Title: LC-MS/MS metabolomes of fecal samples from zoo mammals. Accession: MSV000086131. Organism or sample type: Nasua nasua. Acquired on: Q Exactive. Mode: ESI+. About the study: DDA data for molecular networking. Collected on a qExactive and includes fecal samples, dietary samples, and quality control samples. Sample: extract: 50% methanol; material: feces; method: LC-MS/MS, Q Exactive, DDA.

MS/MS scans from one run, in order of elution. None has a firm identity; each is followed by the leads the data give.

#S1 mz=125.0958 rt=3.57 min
"53.0390","1" / "55.0182","12" C3H3O+ (C5H10 lost) / "55.0546","56" C4H7+ (C4H6O lost) / "57.0338","2" C3H5O+ (C5H8 lost) / "60.9579","2" / "65.0388","20" C5H5+ (C3H8O lost) /
"67.0544","13" C5H7+ (C3H6O lost) / "69.0337","5" C4H5O+ (C4H8 lost) / "69.0700","15" C5H9+ (C3H4O lost) / "76.0263","3" / "79.0542","20" C6H7+ (C2H6O lost) / "81.0143","7" /
"81.0699","30" C6H9+ (C2H4O lost) / "83.0491","9" C5H7O+ (C3H6 lost) / "83.0855","8" C6H11+ (C2H2O lost) / "84.9596","2" / "85.0314","2" / "90.0196","4" /
"91.0542","3" C7H7+ (CH6O lost) / "93.0336","9" / "97.0648","4" C6H9O+ (C2H4 lost) / "97.1012","32" C7H13+ (CO lost) / "101.0252","1" / "102.0219","3" /
"104.0391","1" / "107.0855","25" C8H11+ (H2O lost) / "109.0648","2" / "111.0441","48" / "125.0961","100" C8H13O+ precursor
Which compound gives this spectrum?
C8H13O+; most likely C8H12O as [M+H]+. No structure assigned. Confidence 0.75.

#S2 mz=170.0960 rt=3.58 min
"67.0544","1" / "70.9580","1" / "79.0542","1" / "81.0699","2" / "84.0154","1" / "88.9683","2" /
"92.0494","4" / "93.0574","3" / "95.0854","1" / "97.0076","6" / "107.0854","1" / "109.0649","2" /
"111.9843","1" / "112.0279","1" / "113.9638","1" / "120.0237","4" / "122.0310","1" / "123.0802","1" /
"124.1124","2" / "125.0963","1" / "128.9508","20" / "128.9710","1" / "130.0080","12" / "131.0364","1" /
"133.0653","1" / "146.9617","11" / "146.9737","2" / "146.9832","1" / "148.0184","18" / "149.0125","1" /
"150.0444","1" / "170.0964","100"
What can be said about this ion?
Tentative composition C12H12N+.

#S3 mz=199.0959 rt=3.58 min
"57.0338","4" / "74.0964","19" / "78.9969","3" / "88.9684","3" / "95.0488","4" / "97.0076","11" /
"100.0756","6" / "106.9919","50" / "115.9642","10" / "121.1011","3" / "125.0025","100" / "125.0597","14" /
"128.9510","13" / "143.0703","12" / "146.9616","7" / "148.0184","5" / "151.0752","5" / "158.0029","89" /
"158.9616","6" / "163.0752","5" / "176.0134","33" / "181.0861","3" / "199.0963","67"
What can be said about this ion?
Tentative composition C10H15O4+. This ion alone may not settle the call. Some main peaks are unassigned, so the spectrum may be mixed.

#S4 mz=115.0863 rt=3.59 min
"56.0498","3" C3H6N+ (C2H5NO lost) / "58.0654","21" C3H8N+ (C2H3NO lost) / "87.0917","14" C4H11N2+ (CO lost) / "115.0866","100" C5H11N2O+ precursor
What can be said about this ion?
[M+H]+ of C5H10N2O; best candidate, uncertain: 1,3-Dimethyl-2-imidazolidinone, CN1CCN(C)C1=O. Confidence 0.68.
Candidates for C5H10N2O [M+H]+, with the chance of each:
1,3-Dimethyl-2-imidazolidinone, CN1CCN(C)C1=O: 0.68
1-methylpiperazin-2-one, CN1CCNCC1=O: 0.07
not listed: 0.25

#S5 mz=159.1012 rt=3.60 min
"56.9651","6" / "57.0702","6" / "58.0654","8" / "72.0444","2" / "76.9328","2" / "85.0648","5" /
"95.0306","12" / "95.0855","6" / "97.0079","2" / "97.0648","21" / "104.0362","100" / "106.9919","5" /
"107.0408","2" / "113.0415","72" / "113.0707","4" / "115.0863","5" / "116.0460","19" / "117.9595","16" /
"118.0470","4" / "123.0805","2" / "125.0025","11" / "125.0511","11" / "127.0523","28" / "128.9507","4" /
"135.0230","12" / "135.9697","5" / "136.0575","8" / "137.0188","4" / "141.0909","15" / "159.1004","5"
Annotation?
C8H15O3+; most likely C8H14O3 as [M+H]+. No structure assigned. Some main peaks are unassigned, so the spectrum may be mixed.

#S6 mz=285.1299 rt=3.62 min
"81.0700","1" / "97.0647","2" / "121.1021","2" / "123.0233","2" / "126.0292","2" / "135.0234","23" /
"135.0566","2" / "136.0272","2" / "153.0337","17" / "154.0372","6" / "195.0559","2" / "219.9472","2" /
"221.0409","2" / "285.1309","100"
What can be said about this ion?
Small ions: 97.0647 C6H9O+, 81.0700 C6H9+. Formula candidates: C18H21OS+ 0.31; C12H22NaO6+ 0.15. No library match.

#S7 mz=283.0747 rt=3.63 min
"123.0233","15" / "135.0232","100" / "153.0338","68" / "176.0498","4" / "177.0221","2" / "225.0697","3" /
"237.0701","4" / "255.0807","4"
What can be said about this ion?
Formula candidates: C20H11O2+ 0.80; C17H12FO3+ 0.12. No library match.

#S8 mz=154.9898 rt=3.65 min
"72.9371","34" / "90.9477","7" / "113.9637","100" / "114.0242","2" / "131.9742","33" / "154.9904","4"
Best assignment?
Likely inorganic or metal-containing ion. Confidence 0.80.

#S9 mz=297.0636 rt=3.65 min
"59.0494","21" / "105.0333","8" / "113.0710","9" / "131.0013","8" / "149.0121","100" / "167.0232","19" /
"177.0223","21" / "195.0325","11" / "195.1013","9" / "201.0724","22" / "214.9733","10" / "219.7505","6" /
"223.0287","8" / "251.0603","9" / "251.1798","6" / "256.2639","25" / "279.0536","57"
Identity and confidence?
Mass differences fit H2O to 279.0536. Small ions: 113.0710 C5H9N2O+, 59.0494 C3H7O+. No formula scored well. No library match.

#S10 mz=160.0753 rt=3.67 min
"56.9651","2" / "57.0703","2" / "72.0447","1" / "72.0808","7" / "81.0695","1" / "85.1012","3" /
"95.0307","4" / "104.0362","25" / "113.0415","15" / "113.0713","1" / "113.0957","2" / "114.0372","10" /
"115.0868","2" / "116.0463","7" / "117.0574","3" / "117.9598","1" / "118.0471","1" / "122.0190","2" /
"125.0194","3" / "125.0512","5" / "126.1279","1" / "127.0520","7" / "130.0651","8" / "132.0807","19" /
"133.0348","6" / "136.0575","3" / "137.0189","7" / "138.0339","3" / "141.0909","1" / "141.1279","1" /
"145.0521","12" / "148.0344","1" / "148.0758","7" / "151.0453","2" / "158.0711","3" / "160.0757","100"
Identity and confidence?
Composition C10H10NO+; not identified further. This scan alone may not settle the call.

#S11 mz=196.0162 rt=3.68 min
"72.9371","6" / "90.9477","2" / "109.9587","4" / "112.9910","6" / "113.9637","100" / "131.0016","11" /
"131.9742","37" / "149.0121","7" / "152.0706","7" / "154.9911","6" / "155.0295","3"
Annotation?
Probably not a sample metabolite as such: iron adduct ion, FeC6H10N3O+. Confidence 0.86.

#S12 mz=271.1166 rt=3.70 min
"57.0338","5" C3H5O+ / "75.0442","3" / "103.0388","3" / "138.0675","9" / "154.0625","17" C8H10O3+• / "169.0859","100" C9H13O3+ (C4H6O3 lost) /
"182.0574","2" / "197.0808","42" C10H13O4+ (C3H6O2 lost) / "271.1161","2" C13H19O6+ precursor
Annotation?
[M+H]+ of C13H18O6; best candidate, uncertain: [2-(3,4,5-trimethoxyphenyl)-1,3-dioxolan-4-yl]methanol, COc1cc(C2OCC(CO)O2)cc(OC)c1OC. Confidence 0.56.
Candidates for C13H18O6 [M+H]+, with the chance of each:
[2-(3,4,5-trimethoxyphenyl)-1,3-dioxolan-4-yl]methanol, COc1cc(C2OCC(CO)O2)cc(OC)c1OC: 0.56
not listed: 0.44

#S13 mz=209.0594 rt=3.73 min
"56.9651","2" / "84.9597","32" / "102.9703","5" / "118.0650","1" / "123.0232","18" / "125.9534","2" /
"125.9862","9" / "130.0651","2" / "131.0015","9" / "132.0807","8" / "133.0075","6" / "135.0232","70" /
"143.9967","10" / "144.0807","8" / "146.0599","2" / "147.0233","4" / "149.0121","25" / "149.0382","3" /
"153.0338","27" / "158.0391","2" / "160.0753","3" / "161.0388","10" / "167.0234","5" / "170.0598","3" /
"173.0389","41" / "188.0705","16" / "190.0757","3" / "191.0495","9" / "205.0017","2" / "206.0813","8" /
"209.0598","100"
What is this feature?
Mass differences fit H2O to 191.0495, 2 H2O to 173.0389. Small ions: 144.0807 C10H10N+, 132.0807 C9H10N+. No formula scored well. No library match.

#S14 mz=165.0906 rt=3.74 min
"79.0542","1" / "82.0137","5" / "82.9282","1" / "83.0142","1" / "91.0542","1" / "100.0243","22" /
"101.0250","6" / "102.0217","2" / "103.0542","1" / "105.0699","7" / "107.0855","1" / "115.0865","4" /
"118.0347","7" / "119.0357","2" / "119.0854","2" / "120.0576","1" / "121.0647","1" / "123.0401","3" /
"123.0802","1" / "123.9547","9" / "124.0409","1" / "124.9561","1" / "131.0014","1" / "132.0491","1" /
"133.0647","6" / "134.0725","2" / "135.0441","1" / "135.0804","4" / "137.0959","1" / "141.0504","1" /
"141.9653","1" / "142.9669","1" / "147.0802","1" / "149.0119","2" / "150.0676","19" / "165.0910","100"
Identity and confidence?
Composition C10H13O2+; not identified further. This scan alone may not settle the call.

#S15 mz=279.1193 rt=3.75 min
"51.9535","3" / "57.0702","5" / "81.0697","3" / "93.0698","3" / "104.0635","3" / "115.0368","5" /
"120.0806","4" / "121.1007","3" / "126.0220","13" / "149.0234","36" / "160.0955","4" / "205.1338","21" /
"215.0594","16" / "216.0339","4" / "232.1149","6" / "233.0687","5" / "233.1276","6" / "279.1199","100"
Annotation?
Small ions: 121.1007 C9H13+, 93.0698 C7H9+, 81.0697 C6H9+, 57.0702 C4H9+. No formula scored well. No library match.

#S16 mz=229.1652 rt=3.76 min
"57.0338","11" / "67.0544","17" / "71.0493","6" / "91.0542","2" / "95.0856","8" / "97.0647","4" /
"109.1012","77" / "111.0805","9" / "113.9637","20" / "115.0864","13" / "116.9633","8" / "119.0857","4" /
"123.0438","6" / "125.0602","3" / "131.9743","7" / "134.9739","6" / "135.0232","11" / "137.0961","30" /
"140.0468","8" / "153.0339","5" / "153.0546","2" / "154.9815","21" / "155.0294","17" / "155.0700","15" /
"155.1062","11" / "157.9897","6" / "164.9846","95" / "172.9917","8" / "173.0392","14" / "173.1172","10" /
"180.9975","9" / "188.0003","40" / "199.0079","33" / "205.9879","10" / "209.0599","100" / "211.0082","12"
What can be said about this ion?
Composition C10H21N4O2+; not identified further. This scan alone may not settle the call. Some main peaks are unassigned, so the spectrum may be mixed.
